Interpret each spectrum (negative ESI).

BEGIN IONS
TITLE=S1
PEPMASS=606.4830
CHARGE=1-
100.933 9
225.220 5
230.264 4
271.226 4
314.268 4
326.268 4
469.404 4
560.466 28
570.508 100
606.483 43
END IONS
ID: C34H69ClNO5-; most likely C34H69NO5 as [M+Cl]-. No structure assigned. (p = 0.93). Observed at 408 s. CE 35.
Peak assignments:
m/z 606.483 C34H69ClNO5- precursor
m/z 570.508 C34H68NO5- (loss of HCl)
m/z 326.268 C19H36NO3-
m/z 271.226 C16H31O3-
m/z 225.220 C15H29O-

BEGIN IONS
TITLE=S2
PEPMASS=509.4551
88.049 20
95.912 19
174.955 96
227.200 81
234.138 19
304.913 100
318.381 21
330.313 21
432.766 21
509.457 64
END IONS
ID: The ion is C32H61O4-. Much of the strong signal is not assigned to this ion. The spectrum may be mixed. Observed at 408 s. CE 35.

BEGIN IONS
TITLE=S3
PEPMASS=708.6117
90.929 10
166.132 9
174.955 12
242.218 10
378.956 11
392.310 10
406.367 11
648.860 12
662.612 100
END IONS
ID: Tentatively the lipid Cer 42:2;O3 (C42H81NO4, [M+HCOO]-). (p = 0.69). Observed at 406 s. CE 35.
Peak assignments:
m/z 662.612 C42H80NO4- (loss of CH2O2)
m/z 406.367 C26H48NO2-

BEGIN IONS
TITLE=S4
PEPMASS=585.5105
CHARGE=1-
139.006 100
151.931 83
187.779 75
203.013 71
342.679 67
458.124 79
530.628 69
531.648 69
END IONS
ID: Likely inorganic or metal-containing ion. (p = 0.65). Observed at 404 s. CE 35.

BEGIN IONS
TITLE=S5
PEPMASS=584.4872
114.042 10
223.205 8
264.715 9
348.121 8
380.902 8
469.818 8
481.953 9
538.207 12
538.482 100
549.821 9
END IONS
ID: Best ion formula, uncertain: C34H66NO6-. (p = 0.65). Observed at 407 s. CE 35.
Peak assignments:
m/z 538.482 C33H64NO4- (loss of CH2O2)
m/z 223.205 C15H27O-

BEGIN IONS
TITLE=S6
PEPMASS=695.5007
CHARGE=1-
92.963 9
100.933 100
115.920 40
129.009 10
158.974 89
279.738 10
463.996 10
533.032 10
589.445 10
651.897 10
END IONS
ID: Likely inorganic or metal-containing ion. (p = 0.80). Observed at 405 s. CE 35.

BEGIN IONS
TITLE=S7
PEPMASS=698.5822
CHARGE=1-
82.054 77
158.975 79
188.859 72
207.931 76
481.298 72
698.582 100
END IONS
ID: Likely inorganic or metal-containing ion. (p = 0.65). Observed at 408 s. CE 35.

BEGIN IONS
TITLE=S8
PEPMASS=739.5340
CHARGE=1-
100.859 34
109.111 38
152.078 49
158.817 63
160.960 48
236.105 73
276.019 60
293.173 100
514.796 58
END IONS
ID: Best ion formula, uncertain: C42H75O10-. Another ion of the same compound would help confirm this. Much of the strong signal is not assigned to this ion. Observed at 405 s. CE 35.

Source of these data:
Organism or sample type: Homo sapiens
Acquired on: Obitrap ID-X Tribrid
Time: 834 days post-mortem
Decomposition stage: Skeletonised
Clinical group: deceased body donor
Material: tibial bone
Method: HILIC, negative ESI, metabolomics
Title: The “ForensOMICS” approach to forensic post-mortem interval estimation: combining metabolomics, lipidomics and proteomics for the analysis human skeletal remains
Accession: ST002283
